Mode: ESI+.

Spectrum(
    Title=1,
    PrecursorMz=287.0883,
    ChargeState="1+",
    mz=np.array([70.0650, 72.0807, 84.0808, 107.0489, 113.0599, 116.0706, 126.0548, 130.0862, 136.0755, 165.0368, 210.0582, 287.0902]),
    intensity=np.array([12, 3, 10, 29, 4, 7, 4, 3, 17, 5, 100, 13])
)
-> Tentative formulas, best first: C12H19N2O2S2+ 0.47. By mass alone: 136.0755 C8H10NO+, 116.0706 C5H10NO2+, 107.0489 C7H7O+, 84.0808 C5H10N+, 70.0650 C4H8N+. Commonly read as 136.0755 (tyrosine immonium), though other structures fit. RT 3.0 min.

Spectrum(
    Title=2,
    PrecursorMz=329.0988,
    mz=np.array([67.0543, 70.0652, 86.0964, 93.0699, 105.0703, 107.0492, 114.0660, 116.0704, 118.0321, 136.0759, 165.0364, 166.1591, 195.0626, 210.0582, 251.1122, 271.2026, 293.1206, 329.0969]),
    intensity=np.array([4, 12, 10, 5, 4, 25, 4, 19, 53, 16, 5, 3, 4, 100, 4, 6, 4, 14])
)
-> Tentative formulas, best first: C14H21N2O3S2+ 0.58. If right, neutral C14H20N2O3S2, [M+H]+. Assuming C14H21N2O3S2+: fragments: 210.0582 C10H12NO2S+, 165.0364 C9H9OS+, 136.0759 C8H10NO+, 118.0321 C4H8NOS+, 116.0704 C5H10NO2+, 107.0492 C7H7O+, 105.0703 C8H9+, 93.0699 C7H9+, 86.0964 C5H12N+, 70.0652 C4H8N+, 67.0543 C5H7+. RT 4.2 min.

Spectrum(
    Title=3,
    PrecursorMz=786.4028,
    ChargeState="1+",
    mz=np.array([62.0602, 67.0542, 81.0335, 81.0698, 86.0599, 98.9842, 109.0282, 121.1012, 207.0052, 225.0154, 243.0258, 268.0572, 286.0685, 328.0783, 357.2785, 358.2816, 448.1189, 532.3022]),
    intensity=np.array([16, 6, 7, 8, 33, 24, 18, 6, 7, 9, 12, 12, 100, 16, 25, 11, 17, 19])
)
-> By mass alone: 121.1012 C9H13+, 109.0282 C6H5O2+, 86.0599 C4H8NO+, 81.0698 C6H9+, 81.0335 C5H5O+, 67.0542 C5H7+, 62.0602 C2H8NO+. RT 7.0 min.

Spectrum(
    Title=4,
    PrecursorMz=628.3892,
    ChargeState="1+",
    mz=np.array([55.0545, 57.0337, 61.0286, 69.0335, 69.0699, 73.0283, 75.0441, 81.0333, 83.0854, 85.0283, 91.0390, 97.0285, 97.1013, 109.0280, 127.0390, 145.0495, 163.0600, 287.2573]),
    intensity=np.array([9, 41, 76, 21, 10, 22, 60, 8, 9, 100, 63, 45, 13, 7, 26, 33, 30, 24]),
    ann=["C4H7+", "C3H5O+", "C2H5O2+", "C4H5O+", "C5H9+", "C3H5O2+", "C3H7O2+", "C5H5O+", "C6H11+", "C4H5O2+", "C3H7O3+", "C5H5O2+", "C7H13+", "C6H5O2+", "C6H7O3+", "C6H9O4+", "C6H11O5+", "C17H35O3+"]
)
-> C29H58NO13+; most likely C29H54O13 as [M+NH4]+. No structure assigned. Confidence 0.83. RT 7.1 min.
Structure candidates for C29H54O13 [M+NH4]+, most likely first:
- 0.08 COC(=O)CCCCCCCCCCCCCCCOC1OC(CO)C(O)C(O)C1OC1OC(CO)C(O)C(O)C1O
- 0.03 CC(CCCCCCCCCCCCCCC(=O)O)OC1OC(CO)C(O)C(O)C1OC1OC(CO)C(O)C(O)C1O
- 0.89 something else

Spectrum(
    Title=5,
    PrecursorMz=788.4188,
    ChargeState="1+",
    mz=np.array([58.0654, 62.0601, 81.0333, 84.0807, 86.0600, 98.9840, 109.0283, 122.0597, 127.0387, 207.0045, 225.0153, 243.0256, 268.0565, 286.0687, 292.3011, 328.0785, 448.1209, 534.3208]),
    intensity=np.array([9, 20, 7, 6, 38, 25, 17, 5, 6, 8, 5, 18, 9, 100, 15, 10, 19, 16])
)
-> By mass alone: 127.0387 C6H7O3+, 109.0283 C6H5O2+, 86.0600 C4H8NO+, 84.0807 C5H10N+, 81.0333 C5H5O+, 62.0601 C2H8NO+, 58.0654 C3H8N+. RT 7.3 min.

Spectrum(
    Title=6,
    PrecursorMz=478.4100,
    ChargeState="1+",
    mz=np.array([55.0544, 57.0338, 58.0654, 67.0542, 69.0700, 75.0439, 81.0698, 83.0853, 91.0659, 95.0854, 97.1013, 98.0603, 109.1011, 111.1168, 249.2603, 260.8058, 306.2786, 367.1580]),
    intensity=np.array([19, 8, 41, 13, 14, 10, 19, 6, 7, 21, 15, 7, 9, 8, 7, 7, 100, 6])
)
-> Tentative formulas, best first: C26H56NO6+ 0.21. By mass alone: 111.1168 C8H15+, 109.1011 C8H13+, 98.0603 C5H8NO+, 97.1013 C7H13+, 95.0854 C7H11+, 83.0853 C6H11+, 81.0698 C6H9+, 75.0439 C3H7O2+, 69.0700 C5H9+, 67.0542 C5H7+, 58.0654 C3H8N+, 57.0338 C3H5O+, 55.0544 C4H7+. RT 8.2 min.

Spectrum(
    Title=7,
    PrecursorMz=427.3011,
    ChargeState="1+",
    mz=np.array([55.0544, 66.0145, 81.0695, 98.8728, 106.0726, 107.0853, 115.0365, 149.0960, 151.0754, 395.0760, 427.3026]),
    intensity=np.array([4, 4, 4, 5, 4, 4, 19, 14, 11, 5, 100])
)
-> By mass alone: 149.0960 C10H13O+, 107.0853 C8H11+, 81.0695 C6H9+, 55.0544 C4H7+. RT 8.2 min.

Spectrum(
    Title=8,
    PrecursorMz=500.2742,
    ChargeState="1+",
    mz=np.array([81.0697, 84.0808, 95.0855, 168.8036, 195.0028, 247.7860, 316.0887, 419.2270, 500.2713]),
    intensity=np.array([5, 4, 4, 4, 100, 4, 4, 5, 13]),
    ann=["C6H9+", "C5H10N+", "C7H11+", "", "C3H9NaO6P+", "", "", "", "C23H44NNaO7P+ precursor"]
)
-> C23H44NNaO7P+; most likely C23H44NO7P as [M+Na]+. No structure assigned. Confidence 0.95. RT 8.2 min.
Structure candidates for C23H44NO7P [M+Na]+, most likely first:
- 0.24 GP-NAE 18:2, CCCCCC=CCC=CCCCCCCCC(=O)NCCOP(=O)(O)OCC(O)CO
- 0.76 something else

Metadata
Organism: Mus musculus
Instrument: Q Exactive
Preparation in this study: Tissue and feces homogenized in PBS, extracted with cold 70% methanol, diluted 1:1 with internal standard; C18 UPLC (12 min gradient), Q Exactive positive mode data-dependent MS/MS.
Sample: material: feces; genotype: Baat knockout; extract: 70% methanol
Study: BAAT knockout mouse metabolome
Repository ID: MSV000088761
